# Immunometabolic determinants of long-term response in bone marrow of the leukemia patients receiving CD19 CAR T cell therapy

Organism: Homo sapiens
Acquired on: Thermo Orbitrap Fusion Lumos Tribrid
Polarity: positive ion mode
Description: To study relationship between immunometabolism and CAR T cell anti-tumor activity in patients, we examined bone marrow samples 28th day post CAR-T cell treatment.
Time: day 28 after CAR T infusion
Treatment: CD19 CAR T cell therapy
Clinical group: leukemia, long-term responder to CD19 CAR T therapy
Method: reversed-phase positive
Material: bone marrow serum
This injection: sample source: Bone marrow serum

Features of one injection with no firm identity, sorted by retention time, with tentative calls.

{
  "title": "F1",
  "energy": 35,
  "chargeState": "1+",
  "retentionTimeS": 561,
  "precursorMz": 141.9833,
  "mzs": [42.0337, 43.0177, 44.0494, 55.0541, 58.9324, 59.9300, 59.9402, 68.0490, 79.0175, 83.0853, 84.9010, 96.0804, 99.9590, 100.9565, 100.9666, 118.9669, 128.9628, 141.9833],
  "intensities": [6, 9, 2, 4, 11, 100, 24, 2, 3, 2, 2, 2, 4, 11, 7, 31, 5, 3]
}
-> Likely inorganic or metal-containing ion.

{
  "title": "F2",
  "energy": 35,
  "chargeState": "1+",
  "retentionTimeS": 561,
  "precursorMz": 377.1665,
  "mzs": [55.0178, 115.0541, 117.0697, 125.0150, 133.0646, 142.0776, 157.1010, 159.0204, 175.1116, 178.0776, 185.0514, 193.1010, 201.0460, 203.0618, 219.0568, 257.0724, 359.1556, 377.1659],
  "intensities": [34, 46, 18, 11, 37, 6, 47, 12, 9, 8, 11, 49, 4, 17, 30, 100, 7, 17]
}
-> Ion formula probably C24H26O2P+.

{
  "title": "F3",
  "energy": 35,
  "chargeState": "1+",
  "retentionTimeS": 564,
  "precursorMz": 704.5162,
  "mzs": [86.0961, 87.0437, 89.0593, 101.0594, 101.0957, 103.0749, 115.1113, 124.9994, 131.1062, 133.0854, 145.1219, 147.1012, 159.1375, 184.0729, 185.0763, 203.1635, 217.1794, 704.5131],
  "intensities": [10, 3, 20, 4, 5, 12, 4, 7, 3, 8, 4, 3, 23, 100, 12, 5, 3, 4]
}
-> No formula scored well. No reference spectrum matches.

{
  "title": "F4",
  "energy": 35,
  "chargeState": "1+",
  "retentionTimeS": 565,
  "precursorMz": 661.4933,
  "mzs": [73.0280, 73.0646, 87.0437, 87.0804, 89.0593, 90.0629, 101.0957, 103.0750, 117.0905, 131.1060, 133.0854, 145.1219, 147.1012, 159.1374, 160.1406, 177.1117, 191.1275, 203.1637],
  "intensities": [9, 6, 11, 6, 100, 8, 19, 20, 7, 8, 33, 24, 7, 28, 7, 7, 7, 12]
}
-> C32H70NO12+; most likely C32H66O12 as [M+NH4]+. No structure assigned. Class: Organooxygen compounds. The selected precursor is its M+1 isotope peak. The spectrum may be mixed.

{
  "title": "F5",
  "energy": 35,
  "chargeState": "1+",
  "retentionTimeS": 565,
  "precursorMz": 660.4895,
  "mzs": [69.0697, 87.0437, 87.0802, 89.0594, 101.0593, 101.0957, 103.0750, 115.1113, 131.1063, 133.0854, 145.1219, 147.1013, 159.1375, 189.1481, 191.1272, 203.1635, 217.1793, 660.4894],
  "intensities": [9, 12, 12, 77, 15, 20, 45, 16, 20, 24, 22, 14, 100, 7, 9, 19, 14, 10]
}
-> [M+NH4]+ of C32H66O12; a weak lead is CCCCCCCCOCCCCOCCOCCOCCOCCOCCOCCOCCOCCOCCOCCO or something close to it. Class: Organooxygen compounds.
Fragment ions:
660.4894: C32H70NO12+ precursor
217.1793: C12H25O3+
203.1635: C11H23O3+
191.1272: C9H19O4+
189.1481: C10H21O3+
159.1375: C9H19O2+
147.1013: C7H15O3+
145.1219: C8H17O2+
133.0854: C6H13O3+
131.1063: C7H15O2+
115.1113: C7H15O+
103.0750: C5H11O2+
101.0957: C6H13O+
101.0593: C5H9O2+
89.0594: C4H9O2+
87.0802: C5H11O+
87.0437: C4H7O2+
69.0697: C5H9+

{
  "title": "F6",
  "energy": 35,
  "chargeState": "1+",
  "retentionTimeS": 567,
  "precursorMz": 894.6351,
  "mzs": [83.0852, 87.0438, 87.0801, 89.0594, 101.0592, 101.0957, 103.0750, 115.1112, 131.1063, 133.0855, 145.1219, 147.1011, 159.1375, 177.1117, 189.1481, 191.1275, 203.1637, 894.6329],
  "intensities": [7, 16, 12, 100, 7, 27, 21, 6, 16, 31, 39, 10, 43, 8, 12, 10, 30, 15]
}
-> Ion formula probably C43H92NO17+.
Fragment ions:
894.6329: C43H92NO17+ precursor
203.1637: C11H23O3+
191.1275: C9H19O4+
189.1481: C10H21O3+
177.1117: C8H17O4+
159.1375: C9H19O2+
147.1011: C7H15O3+
145.1219: C8H17O2+
133.0855: C6H13O3+
131.1063: C7H15O2+
115.1112: C7H15O+
103.0750: C5H11O2+
101.0957: C6H13O+
101.0592: C5H9O2+
89.0594: C4H9O2+
87.0801: C5H11O+
87.0438: C4H7O2+
83.0852: C6H11+

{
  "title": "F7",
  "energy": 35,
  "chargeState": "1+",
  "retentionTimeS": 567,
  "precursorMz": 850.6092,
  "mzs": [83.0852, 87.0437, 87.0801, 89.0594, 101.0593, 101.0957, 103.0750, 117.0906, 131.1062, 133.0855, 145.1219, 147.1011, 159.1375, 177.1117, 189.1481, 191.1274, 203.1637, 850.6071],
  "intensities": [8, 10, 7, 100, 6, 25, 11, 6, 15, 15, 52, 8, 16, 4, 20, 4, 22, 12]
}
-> Ion formula probably C41H88NO16+.
Possible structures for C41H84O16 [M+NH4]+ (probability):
CCCCOCCOCCOCCOCC(C)OCC(C)OCC(C)OCC(C)OCC(C)OCC(C)OCC(C)OCCOCCOCCOCCOCCO 19%
not listed 81%
Fragment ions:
850.6071: C41H88NO16+ precursor
203.1637: C11H23O3+
191.1274: C9H19O4+
189.1481: C10H21O3+
177.1117: C8H17O4+
159.1375: C9H19O2+
147.1011: C7H15O3+
145.1219: C8H17O2+
133.0855: C6H13O3+
131.1062: C7H15O2+
117.0906: C6H13O2+
103.0750: C5H11O2+
101.0957: C6H13O+
101.0593: C5H9O2+
89.0594: C4H9O2+
87.0801: C5H11O+
87.0437: C4H7O2+
83.0852: C6H11+

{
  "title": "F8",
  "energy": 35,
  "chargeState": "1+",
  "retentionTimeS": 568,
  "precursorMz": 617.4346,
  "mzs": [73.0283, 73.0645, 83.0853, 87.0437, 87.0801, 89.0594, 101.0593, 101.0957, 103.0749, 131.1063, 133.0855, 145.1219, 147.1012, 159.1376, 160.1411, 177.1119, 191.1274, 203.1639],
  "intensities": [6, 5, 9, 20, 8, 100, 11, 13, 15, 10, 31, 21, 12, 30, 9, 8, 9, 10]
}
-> Likely multiply charged ion. Another ion of the same compound would help confirm this. The spectrum may be mixed.

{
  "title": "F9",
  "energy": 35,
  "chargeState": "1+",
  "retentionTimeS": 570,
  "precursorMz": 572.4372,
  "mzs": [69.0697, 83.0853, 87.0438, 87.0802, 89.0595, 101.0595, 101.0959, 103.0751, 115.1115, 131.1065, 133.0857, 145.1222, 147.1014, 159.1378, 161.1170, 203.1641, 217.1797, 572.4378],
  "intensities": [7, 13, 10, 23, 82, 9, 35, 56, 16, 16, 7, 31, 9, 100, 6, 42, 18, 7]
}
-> C28H62NO10+; most likely C28H58O10 as [M+NH4]+. No structure assigned. Class: Organooxygen compounds.
Fragment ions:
572.4378: C28H62NO10+ precursor
217.1797: C12H25O3+
203.1641: C11H23O3+
161.1170: C8H17O3+
159.1378: C9H19O2+
147.1014: C7H15O3+
145.1222: C8H17O2+
133.0857: C6H13O3+
131.1065: C7H15O2+
115.1115: C7H15O+
103.0751: C5H11O2+
101.0959: C6H13O+
101.0595: C5H9O2+
89.0595: C4H9O2+
87.0802: C5H11O+
87.0438: C4H7O2+
83.0853: C6H11+
69.0697: C5H9+

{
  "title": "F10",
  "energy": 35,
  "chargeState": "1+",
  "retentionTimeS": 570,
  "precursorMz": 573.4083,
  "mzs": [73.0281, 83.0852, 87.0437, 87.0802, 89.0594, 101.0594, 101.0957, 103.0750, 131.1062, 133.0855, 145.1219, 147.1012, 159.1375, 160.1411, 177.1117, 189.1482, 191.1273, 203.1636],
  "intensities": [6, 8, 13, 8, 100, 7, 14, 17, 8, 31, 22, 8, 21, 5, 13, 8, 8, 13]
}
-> Likely multiply charged ion. Another ion of the same compound would help confirm this.

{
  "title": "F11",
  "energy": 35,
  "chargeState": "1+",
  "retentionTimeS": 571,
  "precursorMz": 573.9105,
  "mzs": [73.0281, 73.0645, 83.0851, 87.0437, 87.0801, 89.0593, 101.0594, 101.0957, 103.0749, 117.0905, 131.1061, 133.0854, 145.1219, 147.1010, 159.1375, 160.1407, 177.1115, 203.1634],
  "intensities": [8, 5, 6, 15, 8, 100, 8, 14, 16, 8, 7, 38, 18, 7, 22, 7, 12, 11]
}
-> No formula scored well. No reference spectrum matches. The spectrum may be mixed.

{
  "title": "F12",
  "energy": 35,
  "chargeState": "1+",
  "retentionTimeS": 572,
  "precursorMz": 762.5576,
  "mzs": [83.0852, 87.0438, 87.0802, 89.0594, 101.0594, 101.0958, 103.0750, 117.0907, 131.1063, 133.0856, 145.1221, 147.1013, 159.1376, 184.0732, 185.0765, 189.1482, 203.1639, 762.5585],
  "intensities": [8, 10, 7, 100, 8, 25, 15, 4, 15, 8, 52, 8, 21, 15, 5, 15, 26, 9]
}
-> Ion formula probably C37H80NO14+.
Fragment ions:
762.5585: C37H80NO14+ precursor
203.1639: C11H23O3+
189.1482: C10H21O3+
184.0732: C9H12O4+•
159.1376: C9H19O2+
147.1013: C7H15O3+
145.1221: C8H17O2+
133.0856: C6H13O3+
131.1063: C7H15O2+
117.0907: C6H13O2+
103.0750: C5H11O2+
101.0958: C6H13O+
101.0594: C5H9O2+
89.0594: C4H9O2+
87.0802: C5H11O+
87.0438: C4H7O2+
83.0852: C6H11+

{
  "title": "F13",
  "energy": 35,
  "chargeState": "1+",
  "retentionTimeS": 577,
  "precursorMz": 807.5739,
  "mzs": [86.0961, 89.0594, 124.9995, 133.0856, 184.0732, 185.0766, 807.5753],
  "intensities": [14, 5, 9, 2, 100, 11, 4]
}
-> Probably PC 38:6, C46H80NO8P, as [M+H]+. The selected precursor is its M+1 isotope peak.

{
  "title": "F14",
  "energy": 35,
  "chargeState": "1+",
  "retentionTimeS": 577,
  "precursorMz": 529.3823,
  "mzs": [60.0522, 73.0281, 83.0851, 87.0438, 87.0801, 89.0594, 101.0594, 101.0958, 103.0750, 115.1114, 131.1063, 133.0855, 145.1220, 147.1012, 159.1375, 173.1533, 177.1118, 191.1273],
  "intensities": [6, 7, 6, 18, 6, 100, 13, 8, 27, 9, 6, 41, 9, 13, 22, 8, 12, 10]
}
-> Likely multiply charged ion. Another ion of the same compound would help confirm this. The spectrum may be mixed.

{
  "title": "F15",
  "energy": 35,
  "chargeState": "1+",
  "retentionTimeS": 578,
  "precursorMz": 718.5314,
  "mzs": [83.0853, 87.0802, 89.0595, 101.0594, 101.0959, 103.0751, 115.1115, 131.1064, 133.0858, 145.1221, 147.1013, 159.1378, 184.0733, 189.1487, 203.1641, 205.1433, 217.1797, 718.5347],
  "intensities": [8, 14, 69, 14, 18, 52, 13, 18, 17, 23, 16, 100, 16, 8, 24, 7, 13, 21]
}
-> [M+NH4]+ of C35H72O13; a weak lead is CCCCCCCCCCCOCCOCCOCCOCCOCCOCCOCCOCCOCCOCCOCCOCCO or something close to it. Class: Organooxygen compounds.
Fragment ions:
718.5347: C35H76NO13+ precursor
217.1797: C12H25O3+
205.1433: C10H21O4+
203.1641: C11H23O3+
189.1487: C10H21O3+
184.0733: C9H12O4+•
159.1378: C9H19O2+
147.1013: C7H15O3+
145.1221: C8H17O2+
133.0858: C6H13O3+
131.1064: C7H15O2+
115.1115: C7H15O+
103.0751: C5H11O2+
101.0959: C6H13O+
101.0594: C5H9O2+
89.0595: C4H9O2+
87.0802: C5H11O+
83.0853: C6H11+

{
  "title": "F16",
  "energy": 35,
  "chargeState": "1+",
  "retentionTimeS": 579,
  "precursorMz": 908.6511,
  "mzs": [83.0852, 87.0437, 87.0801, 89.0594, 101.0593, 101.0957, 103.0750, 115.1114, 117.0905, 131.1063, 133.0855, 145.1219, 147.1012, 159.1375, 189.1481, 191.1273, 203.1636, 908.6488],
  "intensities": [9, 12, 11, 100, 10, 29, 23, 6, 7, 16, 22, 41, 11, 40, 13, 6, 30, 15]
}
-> No formula scored well. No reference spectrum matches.

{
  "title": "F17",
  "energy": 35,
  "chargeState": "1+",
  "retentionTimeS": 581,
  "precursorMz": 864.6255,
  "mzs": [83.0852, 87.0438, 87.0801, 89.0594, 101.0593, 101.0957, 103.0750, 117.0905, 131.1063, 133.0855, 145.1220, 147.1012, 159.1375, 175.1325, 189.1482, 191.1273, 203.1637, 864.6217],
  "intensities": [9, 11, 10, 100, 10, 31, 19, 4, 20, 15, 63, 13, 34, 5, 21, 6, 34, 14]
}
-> No formula scored well. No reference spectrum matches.

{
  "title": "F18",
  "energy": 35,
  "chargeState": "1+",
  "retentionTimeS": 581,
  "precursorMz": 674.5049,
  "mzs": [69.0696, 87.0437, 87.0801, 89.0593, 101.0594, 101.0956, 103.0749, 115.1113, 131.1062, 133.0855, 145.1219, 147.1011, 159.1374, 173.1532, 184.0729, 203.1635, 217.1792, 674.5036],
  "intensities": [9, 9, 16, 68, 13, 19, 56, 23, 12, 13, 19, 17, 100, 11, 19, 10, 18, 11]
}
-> [M+NH4]+ of C33H68O12; a weak lead is CCCCCCCCCCCOCCOCCOCCOCCOCCOCCOCCOCCOCCOCCOCCO or something close to it. Class: Organooxygen compounds.
Fragment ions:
674.5036: C33H72NO12+ precursor
217.1792: C12H25O3+
203.1635: C11H23O3+
184.0729: C9H12O4+•
173.1532: C10H21O2+
159.1374: C9H19O2+
147.1011: C7H15O3+
145.1219: C8H17O2+
133.0855: C6H13O3+
131.1062: C7H15O2+
115.1113: C7H15O+
103.0749: C5H11O2+
101.0956: C6H13O+
101.0594: C5H9O2+
89.0593: C4H9O2+
87.0801: C5H11O+
87.0437: C4H7O2+
69.0696: C5H9+

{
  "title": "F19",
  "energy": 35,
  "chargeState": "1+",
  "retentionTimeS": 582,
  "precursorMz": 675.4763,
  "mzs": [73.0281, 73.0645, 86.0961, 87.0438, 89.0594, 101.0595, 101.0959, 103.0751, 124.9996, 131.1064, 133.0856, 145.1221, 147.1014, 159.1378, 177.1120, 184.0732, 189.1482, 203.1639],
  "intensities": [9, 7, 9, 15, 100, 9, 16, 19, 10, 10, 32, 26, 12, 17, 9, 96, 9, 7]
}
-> Likely multiply charged ion. Another ion of the same compound would help confirm this. The spectrum may be mixed.

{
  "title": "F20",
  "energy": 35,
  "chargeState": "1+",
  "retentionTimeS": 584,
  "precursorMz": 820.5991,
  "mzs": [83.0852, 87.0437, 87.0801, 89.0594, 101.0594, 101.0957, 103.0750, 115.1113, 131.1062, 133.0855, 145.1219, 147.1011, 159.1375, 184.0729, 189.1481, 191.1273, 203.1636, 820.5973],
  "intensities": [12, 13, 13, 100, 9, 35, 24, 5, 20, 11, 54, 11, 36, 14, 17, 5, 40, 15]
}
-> Ion formula probably C40H86NO15+.
Fragment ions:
820.5973: C40H86NO15+ precursor
203.1636: C11H23O3+
191.1273: C9H19O4+
189.1481: C10H21O3+
184.0729: C9H12O4+•
159.1375: C9H19O2+
147.1011: C7H15O3+
145.1219: C8H17O2+
133.0855: C6H13O3+
131.1062: C7H15O2+
115.1113: C7H15O+
103.0750: C5H11O2+
101.0957: C6H13O+
101.0594: C5H9O2+
89.0594: C4H9O2+
87.0801: C5H11O+
87.0437: C4H7O2+
83.0852: C6H11+

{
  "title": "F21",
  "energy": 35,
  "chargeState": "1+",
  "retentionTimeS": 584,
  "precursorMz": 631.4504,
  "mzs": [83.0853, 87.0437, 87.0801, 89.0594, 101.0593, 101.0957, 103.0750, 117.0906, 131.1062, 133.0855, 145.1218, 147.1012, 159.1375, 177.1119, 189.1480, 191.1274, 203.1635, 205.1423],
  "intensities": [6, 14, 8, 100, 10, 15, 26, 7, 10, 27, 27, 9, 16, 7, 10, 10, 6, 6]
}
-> Likely multiply charged ion. Another ion of the same compound would help confirm this. The spectrum may be mixed.

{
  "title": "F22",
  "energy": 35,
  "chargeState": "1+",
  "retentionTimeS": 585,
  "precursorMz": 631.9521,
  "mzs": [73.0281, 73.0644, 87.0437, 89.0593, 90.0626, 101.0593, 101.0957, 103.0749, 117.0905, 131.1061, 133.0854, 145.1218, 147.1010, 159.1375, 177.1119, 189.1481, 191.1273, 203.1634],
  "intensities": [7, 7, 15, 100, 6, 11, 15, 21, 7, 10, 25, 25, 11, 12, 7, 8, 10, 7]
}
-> No formula scored well. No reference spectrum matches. The spectrum may be mixed.

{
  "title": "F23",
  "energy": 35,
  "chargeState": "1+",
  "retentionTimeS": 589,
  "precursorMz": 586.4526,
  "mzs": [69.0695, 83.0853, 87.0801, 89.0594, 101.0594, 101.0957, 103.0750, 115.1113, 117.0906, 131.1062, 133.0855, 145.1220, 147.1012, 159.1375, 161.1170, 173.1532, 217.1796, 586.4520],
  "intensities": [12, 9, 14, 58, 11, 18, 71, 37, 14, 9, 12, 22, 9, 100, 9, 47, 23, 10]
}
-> C29H64NO10+; most likely C29H60O10 as [M+NH4]+. No structure assigned. Class: Organooxygen compounds.
Possible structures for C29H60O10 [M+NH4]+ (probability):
CCCCOCC(C)OCC(C)OCC(C)OCC(C)OCC(C)OCC(C)OCC(C)OCCOCCO (in silico) 7%
CCCCCCOCCOCCOCCOCCOCCOCCOCCOCCOCCOCC(C)CC 3%
not listed 90%
Fragment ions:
586.4520: C29H64NO10+ precursor
217.1796: C12H25O3+
173.1532: C10H21O2+
161.1170: C8H17O3+
159.1375: C9H19O2+
147.1012: C7H15O3+
145.1220: C8H17O2+
133.0855: C6H13O3+
131.1062: C7H15O2+
117.0906: C6H13O2+
115.1113: C7H15O+
103.0750: C5H11O2+
101.0957: C6H13O+
101.0594: C5H9O2+
89.0594: C4H9O2+
87.0801: C5H11O+
83.0853: C6H11+
69.0695: C5H9+

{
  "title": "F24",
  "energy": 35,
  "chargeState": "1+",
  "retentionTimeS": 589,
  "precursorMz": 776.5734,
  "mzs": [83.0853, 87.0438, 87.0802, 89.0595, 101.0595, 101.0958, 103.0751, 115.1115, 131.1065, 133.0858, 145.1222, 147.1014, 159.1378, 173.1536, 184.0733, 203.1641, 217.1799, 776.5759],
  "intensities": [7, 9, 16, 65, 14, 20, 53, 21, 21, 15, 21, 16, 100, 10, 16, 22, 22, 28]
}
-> Ion formula probably C38H82NO14+. The call may need more than this one scan.
Possible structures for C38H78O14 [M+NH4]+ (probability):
CCCCCCCCCCCCOCCOCCOCCOCCOCCOCCOCCOCCOCCOCCOCCOCCOCCO 23%
not listed 77%
Fragment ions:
776.5759: C38H82NO14+ precursor
217.1799: C12H25O3+
203.1641: C11H23O3+
184.0733: C9H12O4+•
173.1536: C10H21O2+
159.1378: C9H19O2+
147.1014: C7H15O3+
145.1222: C8H17O2+
133.0858: C6H13O3+
131.1065: C7H15O2+
115.1115: C7H15O+
103.0751: C5H11O2+
101.0958: C6H13O+
101.0595: C5H9O2+
89.0595: C4H9O2+
87.0802: C5H11O+
87.0438: C4H7O2+
83.0853: C6H11+

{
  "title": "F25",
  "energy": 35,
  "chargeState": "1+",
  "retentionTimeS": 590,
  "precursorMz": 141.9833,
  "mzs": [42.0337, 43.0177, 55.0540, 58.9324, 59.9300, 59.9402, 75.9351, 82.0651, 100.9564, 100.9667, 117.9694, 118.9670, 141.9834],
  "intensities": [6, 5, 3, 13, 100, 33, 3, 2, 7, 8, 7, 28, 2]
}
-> Likely inorganic or metal-containing ion.
